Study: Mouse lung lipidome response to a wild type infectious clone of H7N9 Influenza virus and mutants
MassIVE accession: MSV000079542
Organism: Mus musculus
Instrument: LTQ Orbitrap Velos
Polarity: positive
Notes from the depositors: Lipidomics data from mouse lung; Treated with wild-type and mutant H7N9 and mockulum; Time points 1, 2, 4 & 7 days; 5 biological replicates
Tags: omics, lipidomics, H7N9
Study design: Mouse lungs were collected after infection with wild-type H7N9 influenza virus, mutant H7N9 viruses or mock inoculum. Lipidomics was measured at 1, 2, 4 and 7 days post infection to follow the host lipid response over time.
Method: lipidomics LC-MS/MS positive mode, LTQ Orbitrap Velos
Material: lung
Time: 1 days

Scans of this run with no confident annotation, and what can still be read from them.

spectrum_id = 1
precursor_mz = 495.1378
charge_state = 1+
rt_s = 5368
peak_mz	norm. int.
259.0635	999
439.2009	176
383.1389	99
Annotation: Formula candidates: C20H28N2NaO9S+ 0.08. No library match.

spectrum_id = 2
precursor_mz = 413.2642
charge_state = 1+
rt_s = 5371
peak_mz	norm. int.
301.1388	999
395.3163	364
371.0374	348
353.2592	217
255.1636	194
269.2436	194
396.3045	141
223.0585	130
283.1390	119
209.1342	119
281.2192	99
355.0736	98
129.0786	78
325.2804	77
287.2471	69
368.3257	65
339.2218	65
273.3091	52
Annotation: Best ion formula, uncertain: C24H38NaO4+.

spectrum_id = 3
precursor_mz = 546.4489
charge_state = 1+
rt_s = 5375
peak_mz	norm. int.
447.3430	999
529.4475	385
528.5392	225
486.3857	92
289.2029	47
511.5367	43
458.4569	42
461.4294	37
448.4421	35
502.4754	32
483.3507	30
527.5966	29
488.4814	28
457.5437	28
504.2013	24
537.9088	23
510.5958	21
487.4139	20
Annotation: Best ion formula, uncertain: C34H60NO4+. (p = 0.80).
Fragment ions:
- 529.4475 = C34H59NO3+•
- 447.3430 = C28H47O4+ loss of C6H13N

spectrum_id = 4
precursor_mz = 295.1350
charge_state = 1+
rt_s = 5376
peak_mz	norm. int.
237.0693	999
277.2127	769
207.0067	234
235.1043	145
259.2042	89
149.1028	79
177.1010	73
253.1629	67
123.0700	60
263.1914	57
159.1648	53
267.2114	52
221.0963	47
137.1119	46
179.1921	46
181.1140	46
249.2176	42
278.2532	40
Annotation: Reads as siloxane background ion. A better scan would help confirm this. (p = 0.93)

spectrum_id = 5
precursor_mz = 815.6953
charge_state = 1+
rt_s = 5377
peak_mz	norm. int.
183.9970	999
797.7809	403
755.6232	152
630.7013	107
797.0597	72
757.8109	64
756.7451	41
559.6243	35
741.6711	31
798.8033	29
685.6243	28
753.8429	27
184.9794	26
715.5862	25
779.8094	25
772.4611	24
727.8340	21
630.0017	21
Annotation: Best ion formula, uncertain: C47H96N2O6P+. Much of the strong signal is not assigned to this ion.

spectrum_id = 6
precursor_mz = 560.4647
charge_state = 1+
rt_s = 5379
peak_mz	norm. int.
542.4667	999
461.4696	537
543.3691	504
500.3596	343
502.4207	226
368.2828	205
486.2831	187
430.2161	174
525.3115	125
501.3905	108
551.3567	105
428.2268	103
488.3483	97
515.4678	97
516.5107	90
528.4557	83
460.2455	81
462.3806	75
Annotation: Best ion formula, uncertain: C35H62NO4+. A better scan would help confirm this. Much of the strong signal is not assigned to this ion.

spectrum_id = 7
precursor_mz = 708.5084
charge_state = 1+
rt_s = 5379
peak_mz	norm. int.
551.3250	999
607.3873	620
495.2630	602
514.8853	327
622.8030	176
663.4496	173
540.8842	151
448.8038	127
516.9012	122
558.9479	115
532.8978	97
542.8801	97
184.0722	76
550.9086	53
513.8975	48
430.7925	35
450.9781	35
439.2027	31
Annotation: Losses from the precursor: C2H7N to 663.4496. Formula candidates: C44H71NO4P+ 0.10. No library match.

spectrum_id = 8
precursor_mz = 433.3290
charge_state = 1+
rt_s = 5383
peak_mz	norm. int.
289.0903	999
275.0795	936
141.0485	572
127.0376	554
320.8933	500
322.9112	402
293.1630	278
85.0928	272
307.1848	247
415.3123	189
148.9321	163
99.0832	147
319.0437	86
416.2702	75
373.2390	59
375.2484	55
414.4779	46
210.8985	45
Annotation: Best ion formula, uncertain: C27H45O4+. A better scan would help confirm this. Much of the strong signal is not assigned to this ion.

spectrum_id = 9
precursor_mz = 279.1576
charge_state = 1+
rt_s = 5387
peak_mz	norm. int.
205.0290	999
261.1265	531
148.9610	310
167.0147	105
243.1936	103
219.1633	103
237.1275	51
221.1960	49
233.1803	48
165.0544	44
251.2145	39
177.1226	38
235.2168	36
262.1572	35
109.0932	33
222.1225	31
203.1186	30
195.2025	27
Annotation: Ion formula C16H23O4+; adduct and structure open. A better scan would help confirm this. Much of the strong signal is not assigned to this ion.

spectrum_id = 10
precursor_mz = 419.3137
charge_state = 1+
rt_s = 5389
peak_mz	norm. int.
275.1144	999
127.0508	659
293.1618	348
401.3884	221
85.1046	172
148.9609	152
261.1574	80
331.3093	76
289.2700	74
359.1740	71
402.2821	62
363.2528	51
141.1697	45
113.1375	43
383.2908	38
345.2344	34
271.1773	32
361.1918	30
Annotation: Best ion formula, uncertain: C26H43O4+. A better scan would help confirm this. Much of the strong signal is not assigned to this ion.

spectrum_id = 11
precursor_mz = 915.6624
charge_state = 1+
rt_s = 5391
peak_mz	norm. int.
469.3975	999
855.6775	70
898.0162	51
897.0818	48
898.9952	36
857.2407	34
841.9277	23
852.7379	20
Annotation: Best ion formula, uncertain: C56H92NaO8+. (p = 0.56).
Fragment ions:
- 469.3975 = C30H54NaO2+

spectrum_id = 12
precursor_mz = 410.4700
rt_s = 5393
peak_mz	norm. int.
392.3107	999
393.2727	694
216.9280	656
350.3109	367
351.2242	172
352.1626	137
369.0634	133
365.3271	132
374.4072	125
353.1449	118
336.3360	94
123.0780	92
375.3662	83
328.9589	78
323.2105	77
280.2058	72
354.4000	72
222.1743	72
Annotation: Best ion formula, uncertain: C28H60N+.

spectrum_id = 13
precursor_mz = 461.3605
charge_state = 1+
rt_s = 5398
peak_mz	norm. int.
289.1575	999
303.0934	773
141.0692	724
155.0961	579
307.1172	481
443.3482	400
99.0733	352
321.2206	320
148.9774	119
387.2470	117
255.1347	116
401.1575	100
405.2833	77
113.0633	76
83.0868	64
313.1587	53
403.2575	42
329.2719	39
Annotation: Best ion formula, uncertain: C29H49O4+. Much of the strong signal is not assigned to this ion.
